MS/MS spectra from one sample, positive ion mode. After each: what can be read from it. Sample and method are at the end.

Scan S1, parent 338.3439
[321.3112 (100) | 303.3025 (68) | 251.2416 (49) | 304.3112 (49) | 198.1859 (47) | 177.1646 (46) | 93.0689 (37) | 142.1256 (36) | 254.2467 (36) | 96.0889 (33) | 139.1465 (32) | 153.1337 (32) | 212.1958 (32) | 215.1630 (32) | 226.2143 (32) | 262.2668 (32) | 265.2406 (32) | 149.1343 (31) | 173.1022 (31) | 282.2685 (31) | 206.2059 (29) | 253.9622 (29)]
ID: Best ion formula, uncertain: C22H44NO+. It comes off at 8.4 min.
Peaks: m/z 321.3112 C22H41O+ (loss of NH3); m/z 303.3025 C22H39+ (loss of H2O + NH3); m/z 254.2467 C16H32NO+ (loss of C6H12); m/z 226.2143 C14H28NO+; m/z 198.1859 C12H24NO+; m/z 177.1646 C13H21+; m/z 139.1465 C10H19+; m/z 93.0689 C7H9+

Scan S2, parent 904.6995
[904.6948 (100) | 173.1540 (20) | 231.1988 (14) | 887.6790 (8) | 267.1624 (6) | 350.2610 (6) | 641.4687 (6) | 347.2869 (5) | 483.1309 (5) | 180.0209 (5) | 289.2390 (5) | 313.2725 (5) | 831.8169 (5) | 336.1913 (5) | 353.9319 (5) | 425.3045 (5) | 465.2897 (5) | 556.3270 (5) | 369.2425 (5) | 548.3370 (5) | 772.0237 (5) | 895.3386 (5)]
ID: Best ion formula, uncertain: C46H98NO15+. Another ion of the same compound would help confirm this. It comes off at 7.8 min.
Peaks: m/z 904.6948 precursor; m/z 313.2725 C19H37O3+; m/z 173.1540 C10H21O2+

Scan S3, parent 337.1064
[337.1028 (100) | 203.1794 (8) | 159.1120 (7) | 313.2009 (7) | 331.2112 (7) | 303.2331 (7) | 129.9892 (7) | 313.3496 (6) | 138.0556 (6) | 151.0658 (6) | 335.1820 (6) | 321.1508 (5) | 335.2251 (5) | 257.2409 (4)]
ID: Best ion formula, uncertain: C18H18NaO5+. Another ion of the same compound would help confirm this. It comes off at 7.6 min.

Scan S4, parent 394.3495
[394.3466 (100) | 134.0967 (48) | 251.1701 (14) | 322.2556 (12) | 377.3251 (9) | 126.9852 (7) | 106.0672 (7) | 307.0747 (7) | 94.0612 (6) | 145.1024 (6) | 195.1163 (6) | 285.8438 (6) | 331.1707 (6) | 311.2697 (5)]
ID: Likely DODPA, CC(C)(C)CC(C)(C)c1ccc(Nc2ccc(C(C)(C)CC(C)(C)C)cc2)cc1 (C28H43N, [M+H]+). It comes off at 9.2 min.

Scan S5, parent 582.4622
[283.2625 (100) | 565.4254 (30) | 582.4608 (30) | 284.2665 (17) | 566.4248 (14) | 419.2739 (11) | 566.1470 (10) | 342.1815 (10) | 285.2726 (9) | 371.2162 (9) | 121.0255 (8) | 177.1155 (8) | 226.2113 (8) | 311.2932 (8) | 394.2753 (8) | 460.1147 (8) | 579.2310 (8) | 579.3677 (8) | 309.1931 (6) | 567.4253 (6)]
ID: Tentatively CCCCCCCCCCCCCCCC(=O)OCCOCCOCCOCCOCCOCCOCCO or a related isomer (C30H60O9, [M+NH4]+). A better scan would help confirm this. It comes off at 7.6 min.
Peaks: m/z 582.4608 precursor; m/z 566.4248 C29H60NO9+ (loss of CH4); m/z 565.4254 C30H61O9+ (loss of NH3); m/z 394.2753 C19H40NO7+; m/z 311.2932 C20H39O2+; m/z 283.2625 C18H35O2+
Ranked candidates for C30H60O9 [M+NH4]+: 0.60 CCCCCCCCCCCCCCCC(=O)OCCOCCOCCOCCOCCOCCOCCO; 0.40 not listed

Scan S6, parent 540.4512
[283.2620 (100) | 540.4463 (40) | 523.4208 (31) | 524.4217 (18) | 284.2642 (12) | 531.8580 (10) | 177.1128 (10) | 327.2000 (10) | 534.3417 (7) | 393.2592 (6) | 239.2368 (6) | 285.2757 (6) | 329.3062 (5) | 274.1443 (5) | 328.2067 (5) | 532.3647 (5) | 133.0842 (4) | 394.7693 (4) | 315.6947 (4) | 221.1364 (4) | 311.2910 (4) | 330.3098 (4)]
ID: Tentatively CCCCCCCCCCCCCCOCCOCCOCCOCCOCCOCCOCCO or a related isomer (C28H58O8, [M+NH4]+). A better scan would help confirm this. It comes off at 7.3 min.
Peaks: m/z 540.4463 precursor; m/z 523.4208 C28H59O8+ (loss of NH3); m/z 327.2000 C14H31O8+; m/z 285.2757 C18H37O2+; m/z 283.2620 C18H35O2+; m/z 239.2368 C16H31O+
Ranked candidates for C28H58O8 [M+NH4]+: 0.53 CCCCCCCCCCCCCCOCCOCCOCCOCCOCCOCCOCCO; 0.47 not listed

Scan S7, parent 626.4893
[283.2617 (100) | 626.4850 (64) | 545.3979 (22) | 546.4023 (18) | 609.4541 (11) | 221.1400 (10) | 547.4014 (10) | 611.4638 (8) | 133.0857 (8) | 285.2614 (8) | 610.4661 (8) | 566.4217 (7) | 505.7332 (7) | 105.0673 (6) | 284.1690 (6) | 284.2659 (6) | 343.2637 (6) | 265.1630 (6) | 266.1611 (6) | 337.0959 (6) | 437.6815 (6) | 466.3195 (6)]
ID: Tentatively CCCCCCCCCCCCCCCC(=O)OCCOCCOCCOCCOCCOCCOCCOCCO or a related isomer (C32H64O10, [M+NH4]+). A better scan would help confirm this. It comes off at 7.6 min.
Peaks: m/z 626.4850 precursor; m/z 609.4541 C32H65O10+ (loss of NH3); m/z 566.4217 C29H60NO9+ (loss of C3H8O); m/z 546.4023 C29H56NO8+ (loss of C3H12O2); m/z 545.3979 C30H57O8+ (loss of C2H11NO2); m/z 343.2637 C23H35O2+; m/z 284.1690 C11H26NO7+; m/z 283.2617 C18H35O2+; m/z 266.1611 C11H24NO6+; m/z 265.1630 C12H25O6+; m/z 133.0857 C6H13O3+
Ranked candidates for C32H64O10 [M+NH4]+: 0.55 CCCCCCCCCCCCCCCC(=O)OCCOCCOCCOCCOCCOCCOCCOCCO; 0.45 not listed

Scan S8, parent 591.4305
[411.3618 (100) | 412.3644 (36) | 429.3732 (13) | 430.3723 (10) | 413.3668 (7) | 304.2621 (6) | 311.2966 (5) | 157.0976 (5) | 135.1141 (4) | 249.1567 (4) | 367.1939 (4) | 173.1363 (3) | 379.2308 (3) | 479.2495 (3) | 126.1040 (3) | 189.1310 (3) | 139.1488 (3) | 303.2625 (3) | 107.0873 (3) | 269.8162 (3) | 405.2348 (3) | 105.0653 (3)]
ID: Ion C35H59O7+, likely [M+H]+ of C35H58O7; structure open. It comes off at 7.2 min.
Peaks: m/z 429.3732 C29H49O2+; m/z 411.3618 C29H47O+
Ranked candidates for C35H58O7 [M+H]+: 0.45 CCC(CCC(C)C1CCC2C3C(=O)C=C4CC(OC5OC(CO)C(O)C(O)C5O)CCC4(C)C3CCC12C)C(C)C; 0.55 not listed

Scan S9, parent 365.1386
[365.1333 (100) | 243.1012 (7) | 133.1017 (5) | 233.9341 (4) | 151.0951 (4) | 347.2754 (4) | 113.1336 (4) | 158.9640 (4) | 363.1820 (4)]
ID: Tentatively Di(propylene glycol) dibenzoate, CC(COCC(C)OC(=O)c1ccccc1)OC(=O)c1ccccc1 (C20H22O5, [M+Na]+). Another ion of the same compound would help confirm this. It comes off at 8.6 min.
Peaks: m/z 365.1333 precursor; m/z 243.1012 C15H15O3+; m/z 151.0951 C6H15O4+; m/z 133.1017 C10H13+; m/z 113.1336 C8H17+

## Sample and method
Organism or sample type: Homo sapiens
MS platform: maXis
Material: skin swab
Title: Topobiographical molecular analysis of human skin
